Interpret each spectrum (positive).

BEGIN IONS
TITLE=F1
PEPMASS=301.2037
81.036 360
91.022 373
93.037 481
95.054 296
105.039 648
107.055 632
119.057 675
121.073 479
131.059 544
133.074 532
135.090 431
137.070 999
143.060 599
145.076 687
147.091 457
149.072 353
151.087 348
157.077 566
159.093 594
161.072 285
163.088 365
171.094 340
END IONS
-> Small ions: 151.087 C8H11N2O+, 147.091 C9H11N2+, 145.076 C9H9N2+, 143.060 C9H7N2+. RT 264 s.

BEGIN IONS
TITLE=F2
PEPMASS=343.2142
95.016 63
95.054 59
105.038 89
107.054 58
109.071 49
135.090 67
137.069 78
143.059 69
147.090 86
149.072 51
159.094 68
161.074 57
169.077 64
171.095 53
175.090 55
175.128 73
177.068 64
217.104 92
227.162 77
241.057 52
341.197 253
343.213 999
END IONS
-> No annotation. RT 238 s.

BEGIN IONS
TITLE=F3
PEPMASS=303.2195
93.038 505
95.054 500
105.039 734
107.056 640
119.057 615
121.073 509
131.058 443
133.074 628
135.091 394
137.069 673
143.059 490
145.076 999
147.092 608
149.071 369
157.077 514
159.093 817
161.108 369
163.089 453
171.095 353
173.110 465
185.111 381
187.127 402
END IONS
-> Small ions: 147.092 C9H11N2+, 145.076 C9H9N2+. RT 239 s.

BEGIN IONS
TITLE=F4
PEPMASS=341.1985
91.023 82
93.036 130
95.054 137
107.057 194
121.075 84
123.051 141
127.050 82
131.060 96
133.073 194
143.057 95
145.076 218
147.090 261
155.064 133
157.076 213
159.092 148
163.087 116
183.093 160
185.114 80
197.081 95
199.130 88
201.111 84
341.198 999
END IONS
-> Small ions: 157.076 C10H9N2+, 145.076 C9H9N2+, 131.060 C8H7N2+. RT 250 s.

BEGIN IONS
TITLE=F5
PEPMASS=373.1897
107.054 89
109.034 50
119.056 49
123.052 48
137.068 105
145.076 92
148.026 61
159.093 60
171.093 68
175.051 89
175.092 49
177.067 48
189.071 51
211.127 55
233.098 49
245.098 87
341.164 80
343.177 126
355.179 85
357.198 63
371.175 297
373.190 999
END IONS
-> Neutral losses: H2O to 355.179, CH2O to 343.177. Small ions: 145.076 C9H9N2+. RT 254 s.

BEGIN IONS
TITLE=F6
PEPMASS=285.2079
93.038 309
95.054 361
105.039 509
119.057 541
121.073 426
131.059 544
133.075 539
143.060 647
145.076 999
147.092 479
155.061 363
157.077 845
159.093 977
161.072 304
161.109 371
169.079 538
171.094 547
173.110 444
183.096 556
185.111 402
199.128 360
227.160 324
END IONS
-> Small ions: 147.092 C9H11N2+, 145.076 C9H9N2+. RT 267 s.

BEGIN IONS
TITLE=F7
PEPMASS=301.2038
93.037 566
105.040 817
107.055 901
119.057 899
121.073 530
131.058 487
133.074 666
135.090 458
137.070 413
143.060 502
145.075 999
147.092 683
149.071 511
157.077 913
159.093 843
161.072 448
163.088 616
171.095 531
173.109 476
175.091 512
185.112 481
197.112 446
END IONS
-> Small ions: 143.060 C9H7N2+. RT 247 s.

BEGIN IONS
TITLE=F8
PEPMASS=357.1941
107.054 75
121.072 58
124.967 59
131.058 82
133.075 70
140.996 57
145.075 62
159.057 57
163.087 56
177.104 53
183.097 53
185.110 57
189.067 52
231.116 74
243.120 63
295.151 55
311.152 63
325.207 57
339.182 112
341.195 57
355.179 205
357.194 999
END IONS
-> Neutral losses: C2H6O to 311.152. RT 245 s.

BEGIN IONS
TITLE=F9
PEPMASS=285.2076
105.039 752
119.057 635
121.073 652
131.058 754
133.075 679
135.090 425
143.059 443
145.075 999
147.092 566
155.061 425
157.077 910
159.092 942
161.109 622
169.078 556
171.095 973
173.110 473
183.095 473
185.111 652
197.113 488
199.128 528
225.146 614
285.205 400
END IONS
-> Small ions: 147.092 C9H11N2+. RT 266 s.

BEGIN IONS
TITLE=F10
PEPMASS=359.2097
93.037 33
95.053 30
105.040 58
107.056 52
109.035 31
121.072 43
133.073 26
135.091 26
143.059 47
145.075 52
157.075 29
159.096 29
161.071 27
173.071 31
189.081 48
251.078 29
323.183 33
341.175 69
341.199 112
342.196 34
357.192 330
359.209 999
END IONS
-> Neutral losses: H2O to 341.199. Small ions: 157.075 C10H9N2+. RT 256 s.

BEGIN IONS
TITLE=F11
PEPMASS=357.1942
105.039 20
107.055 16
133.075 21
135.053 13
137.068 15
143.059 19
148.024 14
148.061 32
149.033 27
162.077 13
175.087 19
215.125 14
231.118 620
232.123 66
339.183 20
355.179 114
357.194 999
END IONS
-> Tentative formulas, best first: C17H30N2O4P+ (score 0.89, explains 56%). Top candidate: [M+H]+ of C17H29N2O4P. Small ions: 148.061 C5H10NO4+. RT 248 s.

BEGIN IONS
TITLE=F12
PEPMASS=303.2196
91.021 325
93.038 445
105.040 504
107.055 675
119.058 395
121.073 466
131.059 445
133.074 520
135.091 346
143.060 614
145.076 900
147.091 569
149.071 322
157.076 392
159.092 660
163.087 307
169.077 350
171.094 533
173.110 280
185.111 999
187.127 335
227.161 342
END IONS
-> Small ions: 157.076 C10H9N2+, 147.091 C9H11N2+, 143.060 C9H7N2+. RT 251 s.

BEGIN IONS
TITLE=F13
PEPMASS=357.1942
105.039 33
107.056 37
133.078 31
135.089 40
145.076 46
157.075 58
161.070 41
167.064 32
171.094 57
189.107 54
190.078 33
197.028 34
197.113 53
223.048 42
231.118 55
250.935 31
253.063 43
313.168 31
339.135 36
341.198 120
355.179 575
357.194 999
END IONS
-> Tentative formulas, best first: C17H30N2O4P+ (score 0.16, explains 44%). Small ions: 145.076 C9H9N2+. RT 242 s.

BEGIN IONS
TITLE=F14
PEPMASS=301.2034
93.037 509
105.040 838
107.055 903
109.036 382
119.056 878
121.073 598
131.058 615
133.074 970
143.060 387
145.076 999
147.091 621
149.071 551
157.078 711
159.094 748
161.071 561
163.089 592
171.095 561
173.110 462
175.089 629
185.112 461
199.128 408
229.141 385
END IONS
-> Small ions: 147.091 C9H11N2+, 145.076 C9H9N2+, 143.060 C9H7N2+. RT 249 s.

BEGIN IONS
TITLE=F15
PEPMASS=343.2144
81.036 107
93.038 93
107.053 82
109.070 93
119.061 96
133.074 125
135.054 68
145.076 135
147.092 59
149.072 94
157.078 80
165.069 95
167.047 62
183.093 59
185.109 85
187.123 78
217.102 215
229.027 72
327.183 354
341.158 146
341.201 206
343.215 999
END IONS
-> Small ions: 147.092 C9H11N2+, 145.076 C9H9N2+, 119.061 C7H7N2+. RT 239 s.

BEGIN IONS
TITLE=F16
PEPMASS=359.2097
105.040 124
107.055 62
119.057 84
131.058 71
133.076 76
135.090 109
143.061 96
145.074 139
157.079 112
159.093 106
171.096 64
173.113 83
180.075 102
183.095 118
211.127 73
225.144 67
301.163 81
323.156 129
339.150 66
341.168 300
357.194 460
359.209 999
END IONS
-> Small ions: 143.061 C9H7N2+, 133.076 C8H9N2+. RT 259 s.

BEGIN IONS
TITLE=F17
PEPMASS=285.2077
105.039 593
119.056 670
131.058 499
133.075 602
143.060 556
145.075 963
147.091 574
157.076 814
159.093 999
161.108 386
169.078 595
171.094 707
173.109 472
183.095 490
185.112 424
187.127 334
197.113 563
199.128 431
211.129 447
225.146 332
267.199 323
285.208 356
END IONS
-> Small ions: 157.076 C10H9N2+, 147.091 C9H11N2+, 145.075 C9H9N2+, 143.060 C9H7N2+. RT 257 s.

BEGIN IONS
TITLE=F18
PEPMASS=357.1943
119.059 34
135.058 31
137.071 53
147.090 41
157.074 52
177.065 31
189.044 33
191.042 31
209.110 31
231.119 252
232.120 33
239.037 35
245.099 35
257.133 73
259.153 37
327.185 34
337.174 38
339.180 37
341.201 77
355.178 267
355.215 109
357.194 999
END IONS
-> Small ions: 137.071 C7H9N2O+. RT 252 s.

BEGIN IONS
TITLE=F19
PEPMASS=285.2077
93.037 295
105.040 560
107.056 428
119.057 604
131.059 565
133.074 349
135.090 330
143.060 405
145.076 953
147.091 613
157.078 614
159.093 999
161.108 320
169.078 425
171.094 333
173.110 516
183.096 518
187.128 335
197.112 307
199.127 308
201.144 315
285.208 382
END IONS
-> Small ions: 147.091 C9H11N2+, 145.076 C9H9N2+, 143.060 C9H7N2+. RT 253 s.

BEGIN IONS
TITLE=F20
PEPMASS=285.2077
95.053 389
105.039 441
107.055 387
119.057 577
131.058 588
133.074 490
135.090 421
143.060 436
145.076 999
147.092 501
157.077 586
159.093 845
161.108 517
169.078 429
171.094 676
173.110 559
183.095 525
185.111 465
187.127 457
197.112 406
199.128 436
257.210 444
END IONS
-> Small ions: 147.092 C9H11N2+, 145.076 C9H9N2+, 143.060 C9H7N2+. RT 258 s.

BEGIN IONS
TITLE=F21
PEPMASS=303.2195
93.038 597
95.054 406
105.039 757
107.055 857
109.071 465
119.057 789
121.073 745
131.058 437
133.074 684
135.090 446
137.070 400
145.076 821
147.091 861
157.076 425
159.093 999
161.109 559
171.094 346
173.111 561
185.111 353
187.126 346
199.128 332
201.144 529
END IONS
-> Small ions: 157.076 C10H9N2+, 145.076 C9H9N2+. RT 255 s.

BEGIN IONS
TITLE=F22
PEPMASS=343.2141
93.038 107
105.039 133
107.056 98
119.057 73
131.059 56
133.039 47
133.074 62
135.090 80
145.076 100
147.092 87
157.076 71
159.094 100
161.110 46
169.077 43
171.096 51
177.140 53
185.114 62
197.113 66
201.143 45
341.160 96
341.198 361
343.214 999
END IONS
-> Small ions: 157.076 C10H9N2+, 147.092 C9H11N2+, 145.076 C9H9N2+. RT 257 s.

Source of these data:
Sample origin: Sarcophyton glaucum
Instrument: maXis
Preparation in this study: Dried coral extracted with dichloromethane-methanol (1:1); reverse-phase C18 LC, ESI positive mode on a Bruker maXis QTOF.
Material: soft coral, dried
Setting: marine, 5-30 m depth
Extract: dichloromethane-methanol (1:1)
Method: C18 reverse phase, ESI positive, maXis
Study: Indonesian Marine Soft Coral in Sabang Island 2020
Keywords: Diterpenoid, Cembrane, Sabang Island
